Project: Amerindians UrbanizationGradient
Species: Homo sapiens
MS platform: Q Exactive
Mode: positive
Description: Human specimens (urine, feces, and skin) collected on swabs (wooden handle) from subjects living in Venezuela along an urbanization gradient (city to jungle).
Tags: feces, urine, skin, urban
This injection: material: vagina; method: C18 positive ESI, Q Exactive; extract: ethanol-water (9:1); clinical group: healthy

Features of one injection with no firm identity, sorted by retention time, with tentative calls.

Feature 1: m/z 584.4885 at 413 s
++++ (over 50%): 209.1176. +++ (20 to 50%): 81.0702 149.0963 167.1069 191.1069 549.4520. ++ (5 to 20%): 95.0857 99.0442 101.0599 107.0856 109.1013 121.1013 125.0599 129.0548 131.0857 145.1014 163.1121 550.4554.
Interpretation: Losses from the precursor: H2O + NH3 to 549.4520. Tentative formulas, best first: C34H66NO6+ 0.86. If right, neutral C34H62O6, [M+NH4]+. Under C34H66NO6+: assigned ions: 549.4520 C34H61O5+, 209.1176 C12H17O3+, 191.1069 C12H15O2+, 167.1069 C10H15O2+, 163.1121 C11H15O+, 149.0963 C10H13O+, 145.1014 C11H13+, 131.0857 C10H11+, 129.0548 C6H9O3+, 125.0599 C7H9O2+, 109.1013 C8H13+, 107.0856 C8H11+, 101.0599 C5H9O2+, 99.0442 C5H7O2+, 95.0857 C7H11+, 81.0702 C6H9+. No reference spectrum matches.

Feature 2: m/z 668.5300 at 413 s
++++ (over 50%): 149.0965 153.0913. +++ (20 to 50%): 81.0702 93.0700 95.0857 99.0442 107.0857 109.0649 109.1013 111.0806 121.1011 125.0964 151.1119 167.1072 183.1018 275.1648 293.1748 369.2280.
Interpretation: Low-mass fragments fit 151.1119 C10H15O+, 149.0965 C10H13O+, 111.0806 C7H11O+, 109.1013 C8H13+, 109.0649 C7H9O+, 107.0857 C8H11+, 99.0442 C5H7O2+, 95.0857 C7H11+, 93.0700 C7H9+, 81.0702 C6H9+. Tentative formulas, best first: C35H74NO10+ 0.19. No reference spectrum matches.

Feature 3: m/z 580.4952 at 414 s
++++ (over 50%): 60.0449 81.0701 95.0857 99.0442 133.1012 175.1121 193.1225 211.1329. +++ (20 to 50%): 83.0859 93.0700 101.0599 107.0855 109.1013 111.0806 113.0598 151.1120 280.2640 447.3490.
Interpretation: Tentative formulas, best first: C35H66NO5+ 0.65. Under C35H66NO5+: main product ions: 280.2640 C18H34NO+, 211.1329 C12H19O3+, 193.1225 C12H17O2+, 175.1121 C12H15O+, 151.1120 C10H15O+, 113.0598 C6H9O2+, 111.0806 C7H11O+, 109.1013 C8H13+, 107.0855 C8H11+, 101.0599 C5H9O2+, 99.0442 C5H7O2+, 95.0857 C7H11+, 93.0700 C7H9+, 83.0859 C6H11+, 81.0701 C6H9+. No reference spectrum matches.

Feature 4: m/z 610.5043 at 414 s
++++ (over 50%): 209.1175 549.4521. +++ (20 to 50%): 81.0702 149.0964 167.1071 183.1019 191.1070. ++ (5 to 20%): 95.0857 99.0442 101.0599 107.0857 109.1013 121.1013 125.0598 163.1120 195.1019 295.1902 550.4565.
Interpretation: Tentative formulas, best first: C36H68NO6+ 0.87. Under C36H68NO6+: assigned ions: 549.4521 C34H61O5+, 295.1902 C17H27O4+, 209.1175 C12H17O3+, 195.1019 C11H15O3+, 191.1070 C12H15O2+, 183.1019 C10H15O3+, 167.1071 C10H15O2+, 163.1120 C11H15O+, 149.0964 C10H13O+, 125.0598 C7H9O2+, 109.1013 C8H13+, 107.0857 C8H11+, 101.0599 C5H9O2+, 99.0442 C5H7O2+, 95.0857 C7H11+, 81.0702 C6H9+. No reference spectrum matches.

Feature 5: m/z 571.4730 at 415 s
++++ (over 50%): 411.3627 [C29H47O+]. ++ (5 to 20%): 60.0449 81.0701 [C6H9+] 95.0856 [C7H11+] 279.2317 [C18H31O2+] 282.2794 412.3658. + (up to 5%): 57.0705 [C4H9+] 67.0547 69.0704 71.0859 83.0858 93.0700 99.0440 109.1014 [C8H13+] 121.1014 169.1225 554.5170.
Interpretation: Tentative composition C37H63O4+. The call may need more than this one scan. (p = 0.60)

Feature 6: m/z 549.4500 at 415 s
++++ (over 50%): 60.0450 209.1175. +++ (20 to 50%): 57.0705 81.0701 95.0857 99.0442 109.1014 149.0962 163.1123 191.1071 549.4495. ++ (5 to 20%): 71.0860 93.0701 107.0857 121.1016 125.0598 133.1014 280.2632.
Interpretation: Low-mass fragments fit 163.1123 C11H15O+, 149.0962 C10H13O+, 125.0598 C7H9O2+, 109.1014 C8H13+, 107.0857 C8H11+, 99.0442 C5H7O2+, 95.0857 C7H11+, 93.0701 C7H9+, 81.0701 C6H9+, 71.0860 C5H11+, 60.0450 C2H6NO+, 57.0705 C4H9+. Formula: undetermined. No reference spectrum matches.

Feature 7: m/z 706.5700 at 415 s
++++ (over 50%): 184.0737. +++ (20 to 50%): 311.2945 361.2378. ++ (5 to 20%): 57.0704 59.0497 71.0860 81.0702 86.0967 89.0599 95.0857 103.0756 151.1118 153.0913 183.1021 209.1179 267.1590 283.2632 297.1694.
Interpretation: Low-mass fragments fit 103.0756 C5H11O2+, 95.0857 C7H11+, 89.0599 C4H9O2+, 86.0967 C5H12N+, 81.0702 C6H9+, 71.0860 C5H11+, 59.0497 C3H7O+, 57.0704 C4H9+. Formula: undetermined. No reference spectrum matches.

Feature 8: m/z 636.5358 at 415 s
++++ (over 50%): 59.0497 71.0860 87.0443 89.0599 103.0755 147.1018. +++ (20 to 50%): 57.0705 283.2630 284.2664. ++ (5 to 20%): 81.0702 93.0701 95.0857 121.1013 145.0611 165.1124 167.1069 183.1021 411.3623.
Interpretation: Tentative formulas, best first: C42H70NO3+ 0.73. Under C42H70NO3+: main product ions: 411.3623 C29H47O+, 283.2630 C18H35O2+, 183.1021 C10H15O3+, 167.1069 C10H15O2+, 147.1018 C7H15O3+, 103.0755 C5H11O2+, 95.0857 C7H11+, 93.0701 C7H9+, 87.0443 C4H7O2+, 81.0702 C6H9+, 71.0860 C5H11+, 59.0497 C3H7O+, 57.0705 C4H9+. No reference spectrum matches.

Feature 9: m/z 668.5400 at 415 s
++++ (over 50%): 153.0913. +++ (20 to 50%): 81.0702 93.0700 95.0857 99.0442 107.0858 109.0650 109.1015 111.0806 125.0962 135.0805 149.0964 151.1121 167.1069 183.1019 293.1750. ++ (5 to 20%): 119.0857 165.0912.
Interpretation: Low-mass fragments fit 151.1121 C10H15O+, 149.0964 C10H13O+, 135.0805 C9H11O+, 119.0857 C9H11+, 111.0806 C7H11O+, 109.1015 C8H13+, 109.0650 C7H9O+, 107.0858 C8H11+, 99.0442 C5H7O2+, 95.0857 C7H11+, 93.0700 C7H9+, 81.0702 C6H9+. Formula: undetermined. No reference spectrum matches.

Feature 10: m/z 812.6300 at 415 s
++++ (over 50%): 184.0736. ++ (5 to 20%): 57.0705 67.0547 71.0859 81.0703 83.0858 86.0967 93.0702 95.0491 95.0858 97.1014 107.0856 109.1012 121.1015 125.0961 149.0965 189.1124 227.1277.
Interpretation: Low-mass fragments fit 149.0965 C10H13O+, 109.1012 C8H13+, 107.0856 C8H11+, 97.1014 C7H13+, 95.0858 C7H11+, 93.0702 C7H9+, 86.0967 C5H12N+, 83.0858 C6H11+, 81.0703 C6H9+, 71.0859 C5H11+, 67.0547 C5H7+, 57.0705 C4H9+. Formula: undetermined. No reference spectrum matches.

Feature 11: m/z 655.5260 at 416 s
++++ (over 50%): 106.0500 [C3H8NO3+] 145.0610 [C5H9N2O3+] 308.2581 [C19H34NO2+]. +++ (20 to 50%): 60.0449 [C2H6NO+] 81.0702 [C6H9+] 95.0857 [C7H11+] 97.1013 [C7H13+] 233.2267 [C17H29+] 280.2634 [C18H34NO+] 395.2912 [C22H39N2O4+] 413.3017 [C22H41N2O5+]. ++ (5 to 20%): 83.0858 [C6H11+] 109.1013 [C8H13+] 116.0344 [C4H6NO3+] 121.1014 135.1170 [C10H15+] 251.2372 [C17H31O+] 326.2691 [C19H36NO3+].
Interpretation: Ion C37H71N2O7+, likely [M+H]+ of C37H70N2O7; structure open. (p = 1.00).
Structure candidates for C37H70N2O7 [M+H]+, most likely first: CC(C)CCCCCCCCCCCC(=O)OC(CCCCCCCCCCCC(C)C)CC(=O)NCC(=O)NC(CO)C(=O)O, p=30%; NAGlySer 15:0/17:0, CCCCCCCCCCCCCCC(=O)OC(CCCCCCCC)CCCCCCCC(=O)NCC(=O)NC(CO)C(=O)O, p=3%; other, p=67%

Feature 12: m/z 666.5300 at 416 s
++++ (over 50%): 149.0965 [C10H13O+] 183.1020 [C10H15O3+] 293.1747 [C17H25O4+]. +++ (20 to 50%): 81.0701 [C6H9+] 93.0700 [C7H9+] 95.0857 [C7H11+] 99.0442 [C5H7O2+] 107.0858 [C8H11+] 109.1014 [C8H13+] 119.0855 [C9H11+] 121.1014 125.0599 [C7H9O2+] 125.0964 165.0912 [C10H13O2+] 167.1070 [C10H15O2+] 195.1019 [C11H15O3+] 233.1542 [C15H21O2+] 275.1639 [C17H23O3+].
Interpretation: Ion C39H72NO7+, likely [M+NH4]+ of C39H68O7; structure open. This scan alone may not settle the call. (p = 0.78).
Structure candidates for C39H68O7 [M+NH4]+, most likely first: Uvaricin, CCCCCCCCCCC(OC(C)=O)C1CCC(C2CCC(C(O)CCCCCCCCCCCCC3=CC(C)OC3=O)O2)O1, p=21%; CCCCCCCCCCCCC=CCCC(O)C1CCC(C2CCC(CCCCCCC(O)CC3=CC(C)OC3=O)O2)OCO1, p=4%; other, p=75%

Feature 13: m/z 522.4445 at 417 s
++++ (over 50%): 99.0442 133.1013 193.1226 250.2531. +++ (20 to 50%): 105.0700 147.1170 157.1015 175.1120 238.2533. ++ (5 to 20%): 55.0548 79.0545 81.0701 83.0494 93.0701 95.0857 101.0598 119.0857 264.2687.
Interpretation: Low-mass fragments fit 157.1015 C12H13+, 147.1170 C11H15+, 119.0857 C9H11+, 105.0700 C8H9+, 101.0598 C5H9O2+, 99.0442 C5H7O2+, 95.0857 C7H11+, 93.0701 C7H9+, 83.0494 C5H7O+, 81.0701 C6H9+, 79.0545 C6H7+, 55.0548 C4H7+. Tentative formulas, best first: C32H61NO2P+ 0.09. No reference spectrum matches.

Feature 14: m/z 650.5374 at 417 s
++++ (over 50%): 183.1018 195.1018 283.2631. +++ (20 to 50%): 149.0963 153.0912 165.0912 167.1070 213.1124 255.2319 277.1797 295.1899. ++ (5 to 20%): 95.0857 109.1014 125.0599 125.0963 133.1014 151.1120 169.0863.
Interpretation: Low-mass fragments fit 151.1120 C10H15O+, 149.0963 C10H13O+, 125.0599 C7H9O2+, 109.1014 C8H13+, 95.0857 C7H11+. Tentative formulas, best first: C39H72NO6+ 0.47. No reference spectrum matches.

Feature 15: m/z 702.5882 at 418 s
++++ (over 50%): 284.2946 [C18H38NO+] 522.5250 [C34H68NO2+]. +++ (20 to 50%): 60.0449 [C2H6NO+] 256.2636 [C16H34NO+] 266.2842 [C18H36N+] 540.5360 [C34H70NO3+]. ++ (5 to 20%): 67.0547 [C5H7+] 69.0703 [C5H9+] 70.0656 [C4H8N+] 81.0701 [C6H9+] 83.0857 [C6H11+] 95.0857 [C7H11+] 97.1014 [C7H13+] 109.1013 [C8H13+] 184.0735 [C9H12O4+•] 302.3051 [C18H40NO2+] 504.5150 [C34H66NO+] 523.5278.
Interpretation: Tentatively the lipid HexCer 34:0;O2 (C40H79NO8, [M+H]+). (p = 0.65)

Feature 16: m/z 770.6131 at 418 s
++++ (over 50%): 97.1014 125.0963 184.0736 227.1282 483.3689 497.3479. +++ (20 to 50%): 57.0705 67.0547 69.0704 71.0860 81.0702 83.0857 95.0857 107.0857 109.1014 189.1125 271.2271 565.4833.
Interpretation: Low-mass fragments fit 109.1014 C8H13+, 107.0857 C8H11+, 97.1014 C7H13+, 95.0857 C7H11+, 83.0857 C6H11+, 81.0702 C6H9+, 71.0860 C5H11+, 69.0704 C5H9+, 67.0547 C5H7+, 57.0705 C4H9+. Formula: undetermined. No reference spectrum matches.

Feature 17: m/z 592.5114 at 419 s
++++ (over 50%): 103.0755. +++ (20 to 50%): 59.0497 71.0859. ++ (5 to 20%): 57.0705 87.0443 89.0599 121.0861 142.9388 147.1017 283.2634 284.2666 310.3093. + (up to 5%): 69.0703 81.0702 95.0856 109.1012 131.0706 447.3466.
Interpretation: Tentative formulas, best first: C37H70NO2S+ 0.60; C40H66NO2+ 0.14. Under C37H70NO2S+: assigned ions: 310.3093 C20H40NO+, 283.2634 C18H35O2+, 103.0755 C5H11O2+, 95.0856 C7H11+, 87.0443 C4H7O2+, 81.0702 C6H9+, 71.0859 C5H11+, 59.0497 C3H7O+, 57.0705 C4H9+. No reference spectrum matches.

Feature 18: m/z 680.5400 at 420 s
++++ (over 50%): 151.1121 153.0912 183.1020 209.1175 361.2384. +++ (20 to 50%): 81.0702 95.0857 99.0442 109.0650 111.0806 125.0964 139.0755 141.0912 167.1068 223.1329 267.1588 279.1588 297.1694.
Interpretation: Low-mass fragments fit 151.1121 C10H15O+, 141.0912 C8H13O2+, 111.0806 C7H11O+, 109.0650 C7H9O+, 99.0442 C5H7O2+, 95.0857 C7H11+, 81.0702 C6H9+. Tentative formulas, best first: C35H74N3O9+ 0.19. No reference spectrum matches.

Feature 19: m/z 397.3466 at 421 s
++++ (over 50%): 397.3472 [C28H45O+ precursor]. +++ (20 to 50%): 81.0702 [C6H9+] 355.3772. ++ (5 to 20%): 57.0705 [C4H9+] 71.0860 [C5H11+] 83.0858 [C6H11+] 95.0857 [C7H11+]. + (up to 5%): 69.0703 [C5H9+] 97.1014 [C7H13+] 107.0493 [C7H7O+] 107.0857 [C8H11+] 109.1013 [C8H13+] 135.1169 [C10H15+] 157.1015 [C12H13+] 163.1486 [C12H19+] 261.2583 [C19H33+] 356.3800 379.3936.
Interpretation: Ion C28H45O+, likely [M+H]+ of C28H44O; structure open. (p = 0.75).
Structure candidates for C28H44O [M+H]+, most likely first: campesta-3,5-dien-7-one, CC(C)C(C)CCC(C)C1CCC2C3C(=O)C=C4C=CCCC4(C)C3CCC12C, p=10%; other, p=90%

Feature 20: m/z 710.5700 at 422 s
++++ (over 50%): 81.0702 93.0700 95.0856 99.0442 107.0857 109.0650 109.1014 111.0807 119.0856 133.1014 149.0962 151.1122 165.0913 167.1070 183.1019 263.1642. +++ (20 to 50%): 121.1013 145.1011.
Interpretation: Low-mass fragments fit 151.1122 C10H15O+, 149.0962 C10H13O+, 145.1011 C11H13+, 119.0856 C9H11+, 111.0807 C7H11O+, 109.1014 C8H13+, 109.0650 C7H9O+, 107.0857 C8H11+, 99.0442 C5H7O2+, 95.0856 C7H11+, 93.0700 C7H9+, 81.0702 C6H9+. Tentative formulas, best first: C45H76NO5+ 0.37. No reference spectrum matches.

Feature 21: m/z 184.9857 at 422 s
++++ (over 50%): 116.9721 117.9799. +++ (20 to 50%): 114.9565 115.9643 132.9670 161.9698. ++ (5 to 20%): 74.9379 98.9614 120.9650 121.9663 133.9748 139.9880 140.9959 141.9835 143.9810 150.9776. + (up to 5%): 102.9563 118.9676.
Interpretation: Likely inorganic or metal-containing ion. (p = 0.80)

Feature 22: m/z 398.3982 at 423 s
++++ (over 50%): 57.0705 [C4H9+] 69.0703 [C5H9+] 71.0860 [C5H11+] 81.0702 [C6H9+] 83.0858 [C6H11+] 95.0857 [C7H11+] 97.1014 [C7H13+] 398.3997 [C25H52NO2+ precursor]. +++ (20 to 50%): 55.0548 [C4H7+] 85.1014 [C6H13+] 109.1015 [C8H13+] 111.1171 [C8H15+] 123.1174 [C9H15+] 135.1169 [C10H15+] 149.1327 [C11H17+] 356.3804 379.3933 380.3942.
Interpretation: Tentative composition C25H52NO2+. This scan alone may not settle the call. (p = 0.75).
Structure candidates for C25H52NO2 [M]+, most likely first: CCCCCCCCCCCCCCCCCC[N+](C)(C)CCCCC(=O)O (in silico), p=12%; other, p=88%

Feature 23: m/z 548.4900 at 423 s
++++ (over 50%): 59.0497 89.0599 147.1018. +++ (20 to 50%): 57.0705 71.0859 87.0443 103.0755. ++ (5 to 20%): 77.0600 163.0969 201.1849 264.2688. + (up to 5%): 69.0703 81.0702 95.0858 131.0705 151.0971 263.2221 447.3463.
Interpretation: Low-mass fragments fit 147.1018 C7H15O3+, 103.0755 C5H11O2+, 89.0599 C4H9O2+, 87.0443 C4H7O2+, 77.0600 C3H9O2+, 71.0859 C5H11+, 59.0497 C3H7O+, 57.0705 C4H9+. Tentative formulas, best first: C31H66NO6+ 0.33. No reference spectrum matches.

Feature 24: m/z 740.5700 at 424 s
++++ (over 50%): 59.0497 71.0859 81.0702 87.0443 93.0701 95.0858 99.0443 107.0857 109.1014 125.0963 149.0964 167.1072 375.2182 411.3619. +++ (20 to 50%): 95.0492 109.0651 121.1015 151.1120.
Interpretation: Low-mass fragments fit 151.1120 C10H15O+, 149.0964 C10H13O+, 109.1014 C8H13+, 109.0651 C7H9O+, 107.0857 C8H11+, 99.0443 C5H7O2+, 95.0858 C7H11+, 95.0492 C6H7O+, 93.0701 C7H9+, 87.0443 C4H7O2+, 81.0702 C6H9+, 71.0859 C5H11+, 59.0497 C3H7O+. Tentative formulas, best first: C42H78NO9+ 0.17. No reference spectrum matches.

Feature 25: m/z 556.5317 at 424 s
++++ (over 50%): 87.0443 [C4H7O2+] 538.5204 [C34H68NO3+ (H2O lost)]. +++ (20 to 50%): 60.0450 [C2H6NO+] 81.0702 [C6H9+] 83.0858 [C6H11+] 95.0857 [C7H11+] 266.2844 [C18H36N+] 270.2789 [C17H36NO+] 284.2946 [C18H38NO+] 520.5102 [C34H66NO2+ (2 H2O lost)]. ++ (5 to 20%): 57.0705 [C4H9+] 59.0497 [C3H7O+] 67.0546 [C5H7+] 69.0703 [C5H9+] 97.1014 [C7H13+] 109.1014 [C8H13+] 252.2687 [C17H34N+] 539.5245.
Interpretation: Ion C34H70NO4+, likely [M+H]+ of C34H69NO4; structure open. (p = 0.98)
